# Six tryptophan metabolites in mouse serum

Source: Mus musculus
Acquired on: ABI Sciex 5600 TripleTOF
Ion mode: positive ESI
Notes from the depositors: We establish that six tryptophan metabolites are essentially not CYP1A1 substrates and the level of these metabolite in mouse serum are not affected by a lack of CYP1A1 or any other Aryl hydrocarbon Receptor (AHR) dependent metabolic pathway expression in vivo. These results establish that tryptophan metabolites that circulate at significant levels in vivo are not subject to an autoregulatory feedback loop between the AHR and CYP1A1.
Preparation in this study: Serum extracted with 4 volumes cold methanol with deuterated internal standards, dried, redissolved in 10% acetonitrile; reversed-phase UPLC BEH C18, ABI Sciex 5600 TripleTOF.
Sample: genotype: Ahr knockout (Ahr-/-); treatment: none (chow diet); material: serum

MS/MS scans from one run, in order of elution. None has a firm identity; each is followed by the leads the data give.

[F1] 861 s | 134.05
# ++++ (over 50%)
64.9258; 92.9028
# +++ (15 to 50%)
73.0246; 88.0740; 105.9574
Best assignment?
Likely inorganic or metal-containing ion. This scan alone may not settle the call.

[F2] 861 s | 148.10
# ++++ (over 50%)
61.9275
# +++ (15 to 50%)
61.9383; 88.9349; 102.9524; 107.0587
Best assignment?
Likely inorganic or metal-containing ion. This scan alone may not settle the call.

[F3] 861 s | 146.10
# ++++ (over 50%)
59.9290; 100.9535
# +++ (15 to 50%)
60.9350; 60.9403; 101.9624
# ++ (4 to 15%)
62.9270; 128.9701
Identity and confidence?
Likely inorganic or metal-containing ion.

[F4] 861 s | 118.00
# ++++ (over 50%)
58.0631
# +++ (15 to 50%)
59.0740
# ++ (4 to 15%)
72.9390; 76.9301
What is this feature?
Likely inorganic or metal-containing ion. This scan alone may not settle the call.

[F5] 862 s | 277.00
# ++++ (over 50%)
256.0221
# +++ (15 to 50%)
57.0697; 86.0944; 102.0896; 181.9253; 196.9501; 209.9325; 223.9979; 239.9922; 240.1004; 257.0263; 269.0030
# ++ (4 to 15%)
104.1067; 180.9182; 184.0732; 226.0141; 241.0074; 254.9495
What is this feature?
Low-mass fragments fit 57.0697 C4H9+.

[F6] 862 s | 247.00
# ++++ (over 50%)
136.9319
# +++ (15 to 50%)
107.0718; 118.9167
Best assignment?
Likely inorganic or metal-containing ion.

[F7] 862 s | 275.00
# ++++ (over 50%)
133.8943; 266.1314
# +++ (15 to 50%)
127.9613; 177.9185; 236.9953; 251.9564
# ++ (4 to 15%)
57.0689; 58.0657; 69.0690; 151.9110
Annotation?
Likely inorganic or metal-containing ion. This scan alone may not settle the call.

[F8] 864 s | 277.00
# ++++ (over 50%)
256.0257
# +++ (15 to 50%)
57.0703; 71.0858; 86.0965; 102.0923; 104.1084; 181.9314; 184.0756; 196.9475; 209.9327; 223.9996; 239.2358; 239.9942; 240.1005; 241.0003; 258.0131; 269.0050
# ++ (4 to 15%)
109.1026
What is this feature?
Low-mass fragments fit 71.0858 C5H11+, 57.0703 C4H9+.

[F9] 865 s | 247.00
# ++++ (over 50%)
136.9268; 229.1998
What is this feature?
Likely inorganic or metal-containing ion. This scan alone may not settle the call.

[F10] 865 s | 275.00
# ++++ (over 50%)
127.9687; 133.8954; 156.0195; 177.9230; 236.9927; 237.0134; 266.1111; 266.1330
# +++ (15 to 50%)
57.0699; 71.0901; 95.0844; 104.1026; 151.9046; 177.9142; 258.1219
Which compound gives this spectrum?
Likely inorganic or metal-containing ion. This scan alone may not settle the call.

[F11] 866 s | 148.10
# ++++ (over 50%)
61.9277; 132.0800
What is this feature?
Likely inorganic or metal-containing ion. This scan alone may not settle the call.

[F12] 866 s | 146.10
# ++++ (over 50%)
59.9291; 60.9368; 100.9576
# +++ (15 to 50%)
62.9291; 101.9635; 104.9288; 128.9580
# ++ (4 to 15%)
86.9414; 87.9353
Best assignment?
Likely inorganic or metal-containing ion.

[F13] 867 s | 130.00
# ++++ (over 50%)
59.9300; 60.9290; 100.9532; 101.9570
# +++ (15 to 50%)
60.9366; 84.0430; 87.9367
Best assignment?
Likely inorganic or metal-containing ion.

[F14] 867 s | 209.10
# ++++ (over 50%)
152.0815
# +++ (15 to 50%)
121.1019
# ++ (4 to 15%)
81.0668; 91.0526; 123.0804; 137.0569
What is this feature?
Low-mass fragments fit 123.0804 C8H11O+.

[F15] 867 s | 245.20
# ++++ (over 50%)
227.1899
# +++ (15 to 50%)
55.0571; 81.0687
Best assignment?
Likely inorganic or metal-containing ion. This scan alone may not settle the call.

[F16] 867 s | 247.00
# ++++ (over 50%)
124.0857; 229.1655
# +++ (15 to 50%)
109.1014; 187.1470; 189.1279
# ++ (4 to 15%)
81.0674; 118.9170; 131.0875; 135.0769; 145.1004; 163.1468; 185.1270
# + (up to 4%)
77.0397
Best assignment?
Likely inorganic or metal-containing ion. This scan alone may not settle the call.

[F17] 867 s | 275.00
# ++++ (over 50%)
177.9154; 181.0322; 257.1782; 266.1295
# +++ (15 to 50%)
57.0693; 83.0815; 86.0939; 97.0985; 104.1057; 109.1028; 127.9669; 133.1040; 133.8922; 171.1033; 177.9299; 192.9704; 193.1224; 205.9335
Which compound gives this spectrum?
Likely inorganic or metal-containing ion. This scan alone may not settle the call.

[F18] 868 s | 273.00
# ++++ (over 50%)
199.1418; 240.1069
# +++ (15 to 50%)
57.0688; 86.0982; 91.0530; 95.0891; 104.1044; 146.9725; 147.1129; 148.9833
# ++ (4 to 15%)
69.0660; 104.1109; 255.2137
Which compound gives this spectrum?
Likely inorganic or metal-containing ion. This scan alone may not settle the call.

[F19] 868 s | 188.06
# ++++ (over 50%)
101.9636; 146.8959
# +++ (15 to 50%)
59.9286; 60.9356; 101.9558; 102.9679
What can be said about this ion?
Likely inorganic or metal-containing ion. This scan alone may not settle the call.

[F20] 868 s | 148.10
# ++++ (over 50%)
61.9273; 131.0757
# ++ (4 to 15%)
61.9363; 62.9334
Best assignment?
Likely inorganic or metal-containing ion. This scan alone may not settle the call.

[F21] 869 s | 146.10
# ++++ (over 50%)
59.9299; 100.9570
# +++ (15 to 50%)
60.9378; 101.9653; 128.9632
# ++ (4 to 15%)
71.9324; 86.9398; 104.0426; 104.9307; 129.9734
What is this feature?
Likely inorganic or metal-containing ion.

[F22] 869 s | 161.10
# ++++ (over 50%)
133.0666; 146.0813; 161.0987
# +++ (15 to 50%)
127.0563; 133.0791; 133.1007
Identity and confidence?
Unassigned.

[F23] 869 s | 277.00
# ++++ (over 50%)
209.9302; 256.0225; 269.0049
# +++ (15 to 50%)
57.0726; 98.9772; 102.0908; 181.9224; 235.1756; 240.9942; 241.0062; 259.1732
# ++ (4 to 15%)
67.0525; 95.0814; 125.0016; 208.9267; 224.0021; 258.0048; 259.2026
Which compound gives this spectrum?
Not annotated.

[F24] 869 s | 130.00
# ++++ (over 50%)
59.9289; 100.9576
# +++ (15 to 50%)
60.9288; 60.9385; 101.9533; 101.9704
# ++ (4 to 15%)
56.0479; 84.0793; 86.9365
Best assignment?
Likely inorganic or metal-containing ion.

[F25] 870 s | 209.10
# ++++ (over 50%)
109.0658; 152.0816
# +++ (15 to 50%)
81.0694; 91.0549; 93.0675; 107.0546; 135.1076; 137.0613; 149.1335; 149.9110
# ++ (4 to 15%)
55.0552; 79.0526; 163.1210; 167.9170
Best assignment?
Low-mass fragments fit 81.0694 C6H9+.
